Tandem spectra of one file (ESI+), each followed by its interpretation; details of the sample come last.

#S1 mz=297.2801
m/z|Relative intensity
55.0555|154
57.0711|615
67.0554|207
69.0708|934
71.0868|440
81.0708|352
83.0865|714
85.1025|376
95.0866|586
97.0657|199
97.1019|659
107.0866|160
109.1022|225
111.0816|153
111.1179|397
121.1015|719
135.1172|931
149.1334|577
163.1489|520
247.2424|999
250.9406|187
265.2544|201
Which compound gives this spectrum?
Composition C19H37O2+; not identified further. Eluted at 834 s.
Fragment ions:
  m/z 265.2544 C18H33O+
  m/z 163.1489 C12H19+
  m/z 149.1334 C11H17+
  m/z 135.1172 C10H15+
  m/z 121.1015 C9H13+
  m/z 111.1179 C8H15+
  m/z 111.0816 C7H11O+
  m/z 109.1022 C8H13+
  m/z 107.0866 C8H11+
  m/z 97.1019 C7H13+
  m/z 97.0657 C6H9O+
  m/z 95.0866 C7H11+
  m/z 85.1025 C6H13+
  m/z 83.0865 C6H11+
  m/z 81.0708 C6H9+
  m/z 71.0868 C5H11+
  m/z 69.0708 C5H9+
  m/z 67.0554 C5H7+
  m/z 57.0711 C4H9+
  m/z 55.0555 C4H7+

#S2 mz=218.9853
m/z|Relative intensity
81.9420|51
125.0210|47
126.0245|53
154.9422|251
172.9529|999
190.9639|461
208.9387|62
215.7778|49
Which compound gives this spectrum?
Likely inorganic or metal-containing ion. Eluted at 932 s.

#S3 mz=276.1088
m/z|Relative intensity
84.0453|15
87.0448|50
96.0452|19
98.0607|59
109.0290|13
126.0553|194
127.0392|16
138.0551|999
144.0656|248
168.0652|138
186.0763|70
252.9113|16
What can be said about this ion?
[M+H-H2O]+ of C11H19NO8, probably N-Acetylmuramic Acid, CC(=O)NC1C(O)OC(CO)C(O)C1OC(C)C(=O)O. Eluted at 154 s.
Fragment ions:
  m/z 186.0763 C8H12NO4+
  m/z 144.0656 C6H10NO3+
  m/z 138.0551 C7H8NO2+
  m/z 126.0553 C6H8NO2+
  m/z 98.0607 C5H8NO+
  m/z 87.0448 C4H7O2+
Structure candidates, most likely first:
  77% N-Acetylmuramic Acid, CC(=O)NC1C(O)OC(CO)C(O)C1OC(C)C(=O)O as [M+H-H2O]+
  13% CC(O)=NC1C2OCC(O2)C(O)C1OC(C)C(=O)O as [M+H]+
  10% none of these

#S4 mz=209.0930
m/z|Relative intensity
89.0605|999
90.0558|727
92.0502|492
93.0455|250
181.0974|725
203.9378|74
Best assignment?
Tentatively 2-[(N-phenylcarbamoyl)amino]propanoic acid, CC(NC(=O)Nc1ccccc1)C(=O)O (C10H12N2O3, [M+H]+). Eluted at 803 s.
Fragment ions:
  m/z 181.0974 C9H13N2O2+
  m/z 93.0455 C5H5N2+
  m/z 92.0502 C6H6N+
  m/z 90.0558 C3H8NO2+
  m/z 89.0605 C4H9O2+
Structure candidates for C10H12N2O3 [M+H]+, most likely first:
  51% 2-[(N-phenylcarbamoyl)amino]propanoic acid, CC(NC(=O)Nc1ccccc1)C(=O)O
  5% 3-(phenylcarbamoylamino)propanoic acid, O=C(O)CCNC(=O)Nc1ccccc1
  44% none of these

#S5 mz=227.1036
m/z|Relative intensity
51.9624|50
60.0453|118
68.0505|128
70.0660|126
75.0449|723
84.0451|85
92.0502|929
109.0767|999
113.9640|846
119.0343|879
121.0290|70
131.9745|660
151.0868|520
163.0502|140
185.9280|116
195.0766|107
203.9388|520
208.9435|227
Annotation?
Tentative composition C10H15N2O4+. Eluted at 177 s.
Fragment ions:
  m/z 195.0766 C9H11N2O3+
  m/z 163.0502 C8H7N2O2+
  m/z 151.0868 C8H11N2O+
  m/z 121.0290 C7H5O2+
  m/z 119.0343 C4H7O4+
  m/z 109.0767 C6H9N2+
  m/z 92.0502 C6H6N+
  m/z 84.0451 C4H6NO+
  m/z 75.0449 C3H7O2+
  m/z 70.0660 C4H8N+
  m/z 68.0505 C4H6N+
  m/z 60.0453 C2H6NO+

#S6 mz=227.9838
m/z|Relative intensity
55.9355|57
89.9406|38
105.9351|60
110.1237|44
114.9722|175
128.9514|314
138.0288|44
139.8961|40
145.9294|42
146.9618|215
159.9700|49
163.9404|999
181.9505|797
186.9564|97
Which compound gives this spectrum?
Likely inorganic or metal-containing ion. Eluted at 760 s.

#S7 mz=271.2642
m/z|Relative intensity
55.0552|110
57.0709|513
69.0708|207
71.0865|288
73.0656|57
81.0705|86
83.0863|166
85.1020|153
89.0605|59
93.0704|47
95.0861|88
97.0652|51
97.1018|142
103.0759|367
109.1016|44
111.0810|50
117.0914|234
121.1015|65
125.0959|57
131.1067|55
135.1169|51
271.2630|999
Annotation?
By mass alone: 117.0914 C6H13O2+, 103.0759 C5H11O2+, 97.1018 C7H13+, 89.0605 C4H9O2+, 85.1020 C6H13+, 83.0863 C6H11+, 73.0656 C4H9O+, 71.0865 C5H11+. Eluted at 415 s.

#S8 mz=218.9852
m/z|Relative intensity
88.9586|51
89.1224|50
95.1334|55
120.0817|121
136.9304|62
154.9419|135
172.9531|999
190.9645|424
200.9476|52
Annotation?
Likely inorganic or metal-containing ion. Eluted at 761 s.

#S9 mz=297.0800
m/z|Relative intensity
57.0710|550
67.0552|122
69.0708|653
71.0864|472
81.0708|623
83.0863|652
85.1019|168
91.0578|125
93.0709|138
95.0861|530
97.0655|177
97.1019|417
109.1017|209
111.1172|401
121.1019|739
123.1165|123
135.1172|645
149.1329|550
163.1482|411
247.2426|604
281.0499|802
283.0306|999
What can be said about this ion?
By mass alone: 135.1172 C10H15+, 121.1019 C9H13+, 111.1172 C8H15+, 109.1017 C8H13+, 97.1019 C7H13+, 97.0655 C6H9O+, 95.0861 C7H11+, 93.0709 C7H9+, 85.1019 C6H13+, 83.0863 C6H11+, 81.0708 C6H9+, 71.0864 C5H11+, 69.0708 C5H9+, 67.0552 C5H7+. Eluted at 134 s.

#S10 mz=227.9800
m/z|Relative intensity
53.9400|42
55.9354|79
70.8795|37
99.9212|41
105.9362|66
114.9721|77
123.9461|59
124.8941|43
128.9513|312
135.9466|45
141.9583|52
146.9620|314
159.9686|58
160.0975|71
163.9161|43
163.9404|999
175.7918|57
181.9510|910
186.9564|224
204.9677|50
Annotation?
Likely inorganic or metal-containing ion. Eluted at 806 s.

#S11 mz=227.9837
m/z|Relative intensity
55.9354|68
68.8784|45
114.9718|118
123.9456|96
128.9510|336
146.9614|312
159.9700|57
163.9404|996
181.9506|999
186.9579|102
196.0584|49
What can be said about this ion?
Likely inorganic or metal-containing ion. Eluted at 652 s.

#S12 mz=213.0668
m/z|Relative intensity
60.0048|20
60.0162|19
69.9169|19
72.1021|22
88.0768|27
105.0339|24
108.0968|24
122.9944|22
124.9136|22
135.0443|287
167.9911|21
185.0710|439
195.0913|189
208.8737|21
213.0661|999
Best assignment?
C12H9N2O2+; most likely C12H8N2O2 as [M+H]+. No structure assigned. A better scan would help confirm this. Eluted at 751 s.
Fragment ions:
  m/z 213.0661 precursor
  m/z 185.0710 C11H9N2O+
  m/z 135.0443 C8H7O2+
  m/z 105.0339 C7H5O+

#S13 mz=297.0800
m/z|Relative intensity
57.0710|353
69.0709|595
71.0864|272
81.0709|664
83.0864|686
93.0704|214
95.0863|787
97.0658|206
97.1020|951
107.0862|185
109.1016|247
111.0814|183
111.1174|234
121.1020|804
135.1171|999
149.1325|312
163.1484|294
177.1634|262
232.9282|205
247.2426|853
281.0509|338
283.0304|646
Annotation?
By mass alone: 135.1171 C10H15+, 121.1020 C9H13+, 111.1174 C8H15+, 111.0814 C7H11O+, 109.1016 C8H13+, 107.0862 C8H11+, 97.1020 C7H13+, 97.0658 C6H9O+, 95.0863 C7H11+, 93.0704 C7H9+, 83.0864 C6H11+, 81.0709 C6H9+, 71.0864 C5H11+. Eluted at 539 s.

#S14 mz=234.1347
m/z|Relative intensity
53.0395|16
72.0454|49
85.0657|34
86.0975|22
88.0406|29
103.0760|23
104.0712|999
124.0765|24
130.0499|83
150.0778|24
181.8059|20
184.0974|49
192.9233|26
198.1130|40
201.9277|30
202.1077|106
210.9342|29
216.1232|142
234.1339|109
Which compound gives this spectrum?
Tentatively Methyl pantothenate, COC(=O)CCNC(=O)C(O)C(C)(C)CO (C10H19NO5, [M+H]+). Class: Carboxylic acids and derivatives. Eluted at 604 s.
Fragment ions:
  m/z 234.1339 precursor
  m/z 202.1077 C9H16NO4+
  m/z 198.1130 C10H16NO3+
  m/z 184.0974 C9H14NO3+
  m/z 130.0499 C5H8NO3+
  m/z 104.0712 C4H10NO2+
  m/z 72.0454 C3H6NO+
Structure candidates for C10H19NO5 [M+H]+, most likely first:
  63% Methyl pantothenate, COC(=O)CCNC(=O)C(O)C(C)(C)CO
  37% none of these

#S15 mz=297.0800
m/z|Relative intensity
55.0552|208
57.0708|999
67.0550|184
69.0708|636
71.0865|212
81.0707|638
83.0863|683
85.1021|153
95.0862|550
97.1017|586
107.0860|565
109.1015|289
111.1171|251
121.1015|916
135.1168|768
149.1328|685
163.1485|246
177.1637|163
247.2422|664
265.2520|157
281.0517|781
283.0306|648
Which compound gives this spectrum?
By mass alone: 121.1015 C9H13+, 111.1171 C8H15+, 109.1015 C8H13+, 107.0860 C8H11+, 97.1017 C7H13+, 95.0862 C7H11+, 85.1021 C6H13+, 83.0863 C6H11+, 81.0707 C6H9+, 71.0865 C5H11+, 69.0708 C5H9+, 67.0550 C5H7+. Eluted at 390 s.

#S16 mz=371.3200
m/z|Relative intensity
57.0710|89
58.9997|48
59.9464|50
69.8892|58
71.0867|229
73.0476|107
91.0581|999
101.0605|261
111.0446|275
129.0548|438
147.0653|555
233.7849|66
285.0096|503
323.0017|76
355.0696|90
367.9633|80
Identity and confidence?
By mass alone: 111.0446 C6H7O2+, 101.0605 C5H9O2+. Eluted at 629 s.

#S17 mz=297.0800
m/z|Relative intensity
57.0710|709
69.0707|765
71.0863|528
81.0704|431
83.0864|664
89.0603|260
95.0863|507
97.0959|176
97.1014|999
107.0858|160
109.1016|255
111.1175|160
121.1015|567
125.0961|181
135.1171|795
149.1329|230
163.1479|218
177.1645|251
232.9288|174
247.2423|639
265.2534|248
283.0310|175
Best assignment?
Formula candidates: C14H17O5S+ (score 0.63, explains 62%). Top candidate: [M+H]+ of C14H16O5S. Assuming C14H17O5S+: fragments: 149.1329 C11H17+, 135.1171 C10H15+, 125.0961 C8H13O+, 121.1015 C9H13+, 109.1016 C8H13+, 107.0858 C8H11+, 97.1014 C7H13+, 95.0863 C7H11+, 89.0603 C4H9O2+, 83.0864 C6H11+, 81.0704 C6H9+, 71.0863 C5H11+, 69.0707 C5H9+, 57.0710 C4H9+. Eluted at 674 s.

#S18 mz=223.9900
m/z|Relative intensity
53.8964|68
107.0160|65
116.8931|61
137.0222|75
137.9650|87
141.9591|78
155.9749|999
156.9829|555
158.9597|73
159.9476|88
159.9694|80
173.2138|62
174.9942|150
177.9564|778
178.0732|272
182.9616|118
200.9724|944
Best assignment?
Likely inorganic or metal-containing ion. Eluted at 125 s.

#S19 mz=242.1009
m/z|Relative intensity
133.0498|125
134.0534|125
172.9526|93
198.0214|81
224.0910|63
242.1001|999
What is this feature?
Composition C9H17NNaO5+; not identified further. A better scan would help confirm this. Eluted at 249 s.

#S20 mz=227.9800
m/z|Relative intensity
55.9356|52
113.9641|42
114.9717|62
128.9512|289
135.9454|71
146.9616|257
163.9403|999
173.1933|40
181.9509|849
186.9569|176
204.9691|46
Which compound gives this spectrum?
Likely inorganic or metal-containing ion. Eluted at 718 s.

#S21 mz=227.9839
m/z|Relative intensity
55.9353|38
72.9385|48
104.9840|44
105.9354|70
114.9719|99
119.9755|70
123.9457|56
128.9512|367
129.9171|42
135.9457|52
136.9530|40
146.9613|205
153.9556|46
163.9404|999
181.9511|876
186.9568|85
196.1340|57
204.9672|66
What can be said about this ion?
Likely inorganic or metal-containing ion. Eluted at 944 s.

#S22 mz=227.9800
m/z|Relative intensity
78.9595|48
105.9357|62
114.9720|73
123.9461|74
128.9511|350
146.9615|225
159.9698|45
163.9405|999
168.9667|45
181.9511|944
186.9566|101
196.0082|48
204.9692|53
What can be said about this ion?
Likely inorganic or metal-containing ion. Eluted at 834 s.

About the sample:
Source: Streptomyces coelicolor
Mass spectrometer: Diones UltiMate 3000
Preparation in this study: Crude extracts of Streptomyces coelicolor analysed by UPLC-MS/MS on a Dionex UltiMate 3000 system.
Project: Streptomyces data August 2019
